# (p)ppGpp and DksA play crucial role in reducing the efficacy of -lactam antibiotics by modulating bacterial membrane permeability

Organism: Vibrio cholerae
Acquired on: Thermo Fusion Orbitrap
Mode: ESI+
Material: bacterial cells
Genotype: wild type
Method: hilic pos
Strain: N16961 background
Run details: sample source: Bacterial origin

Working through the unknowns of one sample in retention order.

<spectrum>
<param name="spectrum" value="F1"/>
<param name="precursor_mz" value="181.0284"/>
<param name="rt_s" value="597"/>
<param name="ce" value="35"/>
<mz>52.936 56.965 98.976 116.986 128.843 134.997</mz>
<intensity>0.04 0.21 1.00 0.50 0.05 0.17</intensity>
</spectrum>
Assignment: Reads as inorganic or metal-containing ion. Confidence 0.80.

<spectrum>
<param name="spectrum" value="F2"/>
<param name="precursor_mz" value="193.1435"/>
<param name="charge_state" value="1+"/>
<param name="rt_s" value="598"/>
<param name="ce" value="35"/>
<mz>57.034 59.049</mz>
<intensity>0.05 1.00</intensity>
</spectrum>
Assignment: Likely formula C9H20O4 ([M+H]+, ion C9H21O4+). Confidence 0.72.
Ranked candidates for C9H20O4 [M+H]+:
2-[2-(2-hydroxypropoxy)propoxy]propan-1-ol, CC(O)COC(C)COC(C)CO 0.30
CC(CO)OCCCOCCCO (in silico) 0.03
other 0.67
Fragment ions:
57.034 = C3H5O+
59.049 = C3H7O+

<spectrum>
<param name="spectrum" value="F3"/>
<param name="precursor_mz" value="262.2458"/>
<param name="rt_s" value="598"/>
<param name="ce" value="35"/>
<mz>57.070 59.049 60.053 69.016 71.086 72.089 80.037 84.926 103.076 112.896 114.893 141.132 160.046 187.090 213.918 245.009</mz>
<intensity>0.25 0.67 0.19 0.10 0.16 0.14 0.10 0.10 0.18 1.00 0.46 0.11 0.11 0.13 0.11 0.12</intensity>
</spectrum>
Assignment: Composition C15H33O3+; not identified further. What was isolated is the M+1 isotope of that ion.

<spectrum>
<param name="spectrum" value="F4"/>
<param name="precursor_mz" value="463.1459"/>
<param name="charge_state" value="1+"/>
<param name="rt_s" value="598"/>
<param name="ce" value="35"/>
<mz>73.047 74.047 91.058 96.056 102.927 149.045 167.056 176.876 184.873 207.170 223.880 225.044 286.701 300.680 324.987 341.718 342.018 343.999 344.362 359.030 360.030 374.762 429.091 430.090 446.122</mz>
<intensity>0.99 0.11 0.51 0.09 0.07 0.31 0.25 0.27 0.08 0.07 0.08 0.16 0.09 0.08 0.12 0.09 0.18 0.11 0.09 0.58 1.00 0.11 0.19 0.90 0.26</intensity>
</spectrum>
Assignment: Reads as siloxane background ion. Confidence 0.95.

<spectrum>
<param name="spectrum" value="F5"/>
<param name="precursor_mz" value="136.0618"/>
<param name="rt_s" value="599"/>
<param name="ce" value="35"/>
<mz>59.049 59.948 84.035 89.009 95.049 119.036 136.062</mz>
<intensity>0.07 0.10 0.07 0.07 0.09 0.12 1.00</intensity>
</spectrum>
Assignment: Composition C5H6N5+; not identified further.

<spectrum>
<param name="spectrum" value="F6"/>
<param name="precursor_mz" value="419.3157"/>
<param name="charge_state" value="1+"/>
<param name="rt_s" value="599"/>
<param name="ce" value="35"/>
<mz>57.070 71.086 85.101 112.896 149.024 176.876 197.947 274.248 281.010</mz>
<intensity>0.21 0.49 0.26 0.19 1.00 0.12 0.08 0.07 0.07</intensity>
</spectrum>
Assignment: Ranked ion formulas (unconfirmed): C26H43O4+ (score 0.81, explains 63%). If right, neutral C26H42O4, [M+H]+. Under C26H43O4+: peaks explained: 149.024 C8H5O3+, 85.101 C6H13+, 71.086 C5H11+, 57.070 C4H9+. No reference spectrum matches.

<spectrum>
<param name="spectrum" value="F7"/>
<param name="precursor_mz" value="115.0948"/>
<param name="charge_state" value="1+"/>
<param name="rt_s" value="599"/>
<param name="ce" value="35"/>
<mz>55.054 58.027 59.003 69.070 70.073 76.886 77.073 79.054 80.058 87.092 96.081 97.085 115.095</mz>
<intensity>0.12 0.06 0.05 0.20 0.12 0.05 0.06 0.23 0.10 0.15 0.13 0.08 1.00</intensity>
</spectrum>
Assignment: Tentatively Caprolactam, OC1=NCCCCC1 (C6H11NO, [M+H]+). What was isolated is the M+1 isotope of that ion. Confidence 0.68. The spectrum may be mixed.

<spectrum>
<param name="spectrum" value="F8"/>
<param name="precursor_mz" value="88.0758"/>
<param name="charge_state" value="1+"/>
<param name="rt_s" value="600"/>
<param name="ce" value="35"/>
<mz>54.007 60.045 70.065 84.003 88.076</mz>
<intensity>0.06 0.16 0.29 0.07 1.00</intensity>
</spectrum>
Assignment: Likely formula C4H9NO ([M+H]+, ion C4H10NO+). Confidence 0.80.
Ranked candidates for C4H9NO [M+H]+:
2-aminobut-3-en-2-ol, C=CC(C)(N)O 0.17
1-ethylaziridin-2-ol, CCN1CC1O 0.08
2-(1-Aziridinyl)ethanol, OCCN1CC1 0.07
other 0.68
Fragment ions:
60.045 = C2H6NO+ (loss of C2H4)
70.065 = C4H8N+ (loss of H2O)
88.076 = C4H10NO+ (precursor)

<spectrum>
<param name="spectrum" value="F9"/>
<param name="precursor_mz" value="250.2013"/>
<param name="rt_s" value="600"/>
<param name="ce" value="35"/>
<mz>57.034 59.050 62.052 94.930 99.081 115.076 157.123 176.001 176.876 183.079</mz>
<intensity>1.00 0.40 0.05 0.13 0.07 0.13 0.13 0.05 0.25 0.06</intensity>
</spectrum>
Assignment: Ion formula probably C12H28NO4+. Confidence 0.67.
Ranked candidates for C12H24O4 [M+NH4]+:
C=CCOCC(C)OCC(C)OCC(C)O 0.31
2-[2-(2-prop-2-enoxypropoxy)propoxy]propan-1-ol, C=CCOC(C)COC(C)COC(C)CO 0.05
other 0.64
Fragment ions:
57.034 = C3H5O+
59.050 = C3H7O+
99.081 = C6H11O+
115.076 = C6H11O2+
157.123 = C9H17O2+ (loss of C3H11NO2)

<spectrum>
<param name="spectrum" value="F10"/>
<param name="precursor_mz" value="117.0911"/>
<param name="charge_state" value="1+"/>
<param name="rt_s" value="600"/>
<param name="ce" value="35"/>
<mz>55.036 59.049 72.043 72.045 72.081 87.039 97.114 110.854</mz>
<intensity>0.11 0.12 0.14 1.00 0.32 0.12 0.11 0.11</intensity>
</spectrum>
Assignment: Composition C6H13O2+; not identified further. This scan alone may not settle the call. Some main peaks are unassigned, so the spectrum may be mixed.

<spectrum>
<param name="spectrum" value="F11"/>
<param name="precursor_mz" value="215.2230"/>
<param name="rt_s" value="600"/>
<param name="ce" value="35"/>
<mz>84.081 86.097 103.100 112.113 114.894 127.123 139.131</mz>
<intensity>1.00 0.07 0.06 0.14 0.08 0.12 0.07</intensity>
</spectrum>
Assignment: Ion formula probably C11H27N4+. Likely class: Organonitrogen compounds. Confidence 0.54.
Ranked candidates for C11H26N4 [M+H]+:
1,4,8,12-tetrazacyclopentadecane, C1CNCCCNCCNCCCNC1 0.15
1,4,7,11-tetrazacyclopentadecane, C1CCNCCNCCNCCCNC1 0.05
other 0.80
Fragment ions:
84.081 = C5H10N+
86.097 = C5H12N+
112.113 = C7H14N+
127.123 = C7H15N2+ (loss of C4H12N2)

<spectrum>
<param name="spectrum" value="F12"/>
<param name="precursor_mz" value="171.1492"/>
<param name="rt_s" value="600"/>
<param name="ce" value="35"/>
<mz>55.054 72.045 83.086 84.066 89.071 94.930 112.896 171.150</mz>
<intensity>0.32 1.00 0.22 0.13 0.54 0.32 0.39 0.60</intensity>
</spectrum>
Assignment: Tentatively 3-Cyclohexyl-1,1-dimethylurea, CN(C)C(=O)NC1CCCCC1 (C9H18N2O, [M+H]+). Confidence 0.60.
Ranked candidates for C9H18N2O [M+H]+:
3-Cyclohexyl-1,1-dimethylurea, CN(C)C(=O)NC1CCCCC1 0.60
N,N,4,4,6-pentamethyl-5,6-dihydro-1,3-oxazin-2-amine, CC1CC(C)(C)N=C(N(C)C)O1 0.05
other 0.35
Fragment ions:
55.054 = C4H7+
72.045 = C3H6NO+ (loss of C6H13N)
83.086 = C6H11+ (loss of C3H8N2O)
89.071 = C3H9N2O+ (loss of C6H10)
171.150 = C9H19N2O+ (precursor)

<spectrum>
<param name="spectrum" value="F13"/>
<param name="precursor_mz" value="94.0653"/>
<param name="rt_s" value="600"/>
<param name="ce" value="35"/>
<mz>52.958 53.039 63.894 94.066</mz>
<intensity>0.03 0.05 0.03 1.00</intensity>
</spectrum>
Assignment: Composition C6H8N+; not identified further.

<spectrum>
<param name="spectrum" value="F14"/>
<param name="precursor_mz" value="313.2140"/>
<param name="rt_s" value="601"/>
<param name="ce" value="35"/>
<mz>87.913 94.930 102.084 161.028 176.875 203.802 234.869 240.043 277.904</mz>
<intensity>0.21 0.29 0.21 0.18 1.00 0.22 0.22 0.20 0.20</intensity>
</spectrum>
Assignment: Composition C16H34KO3+; not identified further. Another ion of the same compound would help confirm this. Some main peaks are unassigned, so the spectrum may be mixed.

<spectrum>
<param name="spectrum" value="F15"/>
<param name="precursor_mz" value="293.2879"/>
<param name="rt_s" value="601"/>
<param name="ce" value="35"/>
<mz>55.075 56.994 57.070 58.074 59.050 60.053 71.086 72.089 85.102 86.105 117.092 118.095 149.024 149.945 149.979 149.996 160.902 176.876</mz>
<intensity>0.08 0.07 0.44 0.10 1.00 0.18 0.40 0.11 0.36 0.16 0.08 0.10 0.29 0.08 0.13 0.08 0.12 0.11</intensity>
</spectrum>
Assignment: Likely formula C16H34O3 ([M+NH4]+, ion C16H38NO3+). What was isolated is the M+1 isotope of that ion. Confidence 0.89.

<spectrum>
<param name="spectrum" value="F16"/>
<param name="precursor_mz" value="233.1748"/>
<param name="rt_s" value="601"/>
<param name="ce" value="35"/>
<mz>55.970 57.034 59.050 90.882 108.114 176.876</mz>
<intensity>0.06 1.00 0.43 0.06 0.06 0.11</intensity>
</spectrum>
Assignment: Ion formula probably C12H25O4+. Confidence 0.88.
Ranked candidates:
CC(O)COC(C)COCC(C)OCC(C)O as [M+H-H2O]+ 0.04
Tetrapropylene glycol, CC(O)COC(C)COC(C)COC(C)CO as [M+H-H2O]+ 0.04
CC=COCC(C)OCC(C)OCC(C)O as [M+H]+ 0.03
other 0.89
Fragment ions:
57.034 = C3H5O+
59.050 = C3H7O+
